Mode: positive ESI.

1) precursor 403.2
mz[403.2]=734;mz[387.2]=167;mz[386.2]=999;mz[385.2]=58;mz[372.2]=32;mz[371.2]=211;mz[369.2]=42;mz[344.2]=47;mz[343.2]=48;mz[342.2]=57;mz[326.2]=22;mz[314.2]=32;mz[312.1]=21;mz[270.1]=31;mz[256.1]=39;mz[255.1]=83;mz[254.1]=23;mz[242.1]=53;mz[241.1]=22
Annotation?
Tentative composition C21H27N2O6+. Confidence 0.54. It comes off at 130 s.

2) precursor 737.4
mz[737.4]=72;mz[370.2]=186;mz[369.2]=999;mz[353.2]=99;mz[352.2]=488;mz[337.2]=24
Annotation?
Tentative composition C42H49N4O8+. This scan alone may not settle the call. Confidence 0.87. It comes off at 138 s.

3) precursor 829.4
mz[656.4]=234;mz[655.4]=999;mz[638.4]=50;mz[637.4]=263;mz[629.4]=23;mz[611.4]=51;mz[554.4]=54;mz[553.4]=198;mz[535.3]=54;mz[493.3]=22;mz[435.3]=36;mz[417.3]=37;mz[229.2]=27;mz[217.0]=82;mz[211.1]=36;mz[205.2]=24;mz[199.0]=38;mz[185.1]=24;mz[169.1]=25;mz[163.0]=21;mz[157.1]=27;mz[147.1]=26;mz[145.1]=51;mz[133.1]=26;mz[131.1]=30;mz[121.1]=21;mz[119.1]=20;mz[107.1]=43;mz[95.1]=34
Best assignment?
Tentative composition C43H66NaO14+. Confidence 0.58. It comes off at 203 s.
Chance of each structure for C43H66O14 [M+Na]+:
Gymnemic acid I, CC=C(C)C(=O)OC1C(O)C2(COC(C)=O)C(O)CC3(C)C(=CCC4C5(C)CCC(OC6OC(C(=O)O)C(O)C(O)C6O)C(C)(CO)C5CCC43C)C2CC1(C)C 0.34
CC=C(C)C(=O)OC1C(O)C2(CO)C(OC(C)=O)CC3(C)C(=CCC4C5(C)CCC(OC6OC(C(=O)O)C(O)C(O)C6O)C(C)(CO)C5CCC43C)C2CC1(C)C 0.05
not listed 0.61

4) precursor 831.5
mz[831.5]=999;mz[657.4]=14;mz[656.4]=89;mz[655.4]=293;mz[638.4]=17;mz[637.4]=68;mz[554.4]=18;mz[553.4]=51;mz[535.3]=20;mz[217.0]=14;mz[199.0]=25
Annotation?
Ion C43H68NaO14+, likely [M+Na]+ of C43H68O14; structure open. Confidence 0.76. It comes off at 206 s.
Chance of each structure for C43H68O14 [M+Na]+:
Gymnemic acid II, CCC(C)C(=O)OC1C(O)C2(COC(C)=O)C(O)CC3(C)C(=CCC4C5(C)CCC(OC6OC(C(=O)O)C(O)C(O)C6O)C(C)(CO)C5CCC43C)C2CC1(C)C 0.30
not listed 0.70

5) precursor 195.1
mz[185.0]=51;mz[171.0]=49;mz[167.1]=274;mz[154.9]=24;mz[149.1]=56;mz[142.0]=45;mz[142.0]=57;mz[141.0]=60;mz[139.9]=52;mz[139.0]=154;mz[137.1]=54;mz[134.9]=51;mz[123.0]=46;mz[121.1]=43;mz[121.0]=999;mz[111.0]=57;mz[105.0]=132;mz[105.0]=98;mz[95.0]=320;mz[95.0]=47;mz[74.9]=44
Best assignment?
Ion C11H15O3+, likely [M+H]+ of C11H14O3; structure open. Confidence 0.85. It comes off at 215 s.
Chance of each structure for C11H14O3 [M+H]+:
Butyl paraben, CCCCOC(=O)c1ccc(O)cc1 0.23
Butyl salicylate, CCCCOC(=O)c1ccccc1O 0.04
Isobutyl 4-hydroxybenzoate, CC(C)COC(=O)c1ccc(O)cc1 0.04
not listed 0.69

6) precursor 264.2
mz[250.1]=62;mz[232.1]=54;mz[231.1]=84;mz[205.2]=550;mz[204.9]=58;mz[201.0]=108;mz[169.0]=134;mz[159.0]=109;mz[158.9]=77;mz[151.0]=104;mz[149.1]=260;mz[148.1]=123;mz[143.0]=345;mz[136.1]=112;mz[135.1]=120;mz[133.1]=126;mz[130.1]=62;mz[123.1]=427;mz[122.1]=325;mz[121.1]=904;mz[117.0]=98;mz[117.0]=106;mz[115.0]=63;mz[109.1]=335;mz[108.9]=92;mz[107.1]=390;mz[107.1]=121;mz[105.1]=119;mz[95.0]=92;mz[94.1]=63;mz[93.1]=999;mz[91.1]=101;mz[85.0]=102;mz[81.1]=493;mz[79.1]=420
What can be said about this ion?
Tentative composition C17H30NO+. This scan alone may not settle the call. Confidence 0.79. It comes off at 236 s.

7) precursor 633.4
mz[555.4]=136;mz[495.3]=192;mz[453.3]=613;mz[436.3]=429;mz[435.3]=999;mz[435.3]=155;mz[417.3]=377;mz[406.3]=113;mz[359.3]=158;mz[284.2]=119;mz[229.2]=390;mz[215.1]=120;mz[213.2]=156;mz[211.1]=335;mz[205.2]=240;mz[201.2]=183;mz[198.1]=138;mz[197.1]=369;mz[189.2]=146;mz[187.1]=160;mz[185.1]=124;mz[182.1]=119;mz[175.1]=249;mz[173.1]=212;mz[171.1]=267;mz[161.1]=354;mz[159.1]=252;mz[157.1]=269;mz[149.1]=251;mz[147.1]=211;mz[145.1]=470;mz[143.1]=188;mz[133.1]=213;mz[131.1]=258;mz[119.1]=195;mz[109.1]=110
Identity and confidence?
Ion C37H61O8+, likely [M+H]+ of C37H60O8; structure open. Confidence 0.74. It comes off at 241 s.

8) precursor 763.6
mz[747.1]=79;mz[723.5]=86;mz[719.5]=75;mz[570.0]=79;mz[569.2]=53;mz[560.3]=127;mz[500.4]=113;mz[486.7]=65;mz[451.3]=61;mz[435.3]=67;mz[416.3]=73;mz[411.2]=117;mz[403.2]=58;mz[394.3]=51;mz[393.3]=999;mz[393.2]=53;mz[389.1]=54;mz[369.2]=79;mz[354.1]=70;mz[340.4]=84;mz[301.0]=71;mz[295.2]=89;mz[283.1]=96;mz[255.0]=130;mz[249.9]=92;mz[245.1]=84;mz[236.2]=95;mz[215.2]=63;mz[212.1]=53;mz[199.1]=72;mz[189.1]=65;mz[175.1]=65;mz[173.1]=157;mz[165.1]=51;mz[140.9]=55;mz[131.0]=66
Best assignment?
[2M+Na]+ of C22H42O4; best candidate, uncertain: Di(2-ethylhexyl) adipate, CCCCC(CC)COC(=O)CCCCC(=O)OCC(CC)CCCC. Class: Fatty Acyls. Another ion of the same compound would help confirm this. Confidence 0.53. It comes off at 314 s.

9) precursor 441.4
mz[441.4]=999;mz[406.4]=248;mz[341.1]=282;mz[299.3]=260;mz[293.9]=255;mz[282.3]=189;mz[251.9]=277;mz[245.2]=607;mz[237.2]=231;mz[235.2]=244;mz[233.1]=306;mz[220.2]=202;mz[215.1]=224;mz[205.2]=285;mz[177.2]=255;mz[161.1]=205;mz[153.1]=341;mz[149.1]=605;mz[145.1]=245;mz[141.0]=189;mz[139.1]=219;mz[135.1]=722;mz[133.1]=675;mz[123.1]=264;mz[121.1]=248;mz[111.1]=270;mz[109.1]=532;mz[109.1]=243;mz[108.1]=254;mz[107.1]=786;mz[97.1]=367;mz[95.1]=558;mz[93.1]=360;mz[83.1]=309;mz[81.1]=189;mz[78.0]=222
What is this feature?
Tentative composition C30H49O2+. It comes off at 322 s.

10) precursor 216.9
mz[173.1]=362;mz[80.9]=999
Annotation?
Reads as inorganic or metal-containing ion. This scan alone may not settle the call. Confidence 0.71. It comes off at 435 s.

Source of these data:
Instrument: Maxis II HD Bruker q-TOF
Study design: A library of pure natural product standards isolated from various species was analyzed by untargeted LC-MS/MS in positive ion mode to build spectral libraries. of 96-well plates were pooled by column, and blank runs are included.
Run type: standard
Title: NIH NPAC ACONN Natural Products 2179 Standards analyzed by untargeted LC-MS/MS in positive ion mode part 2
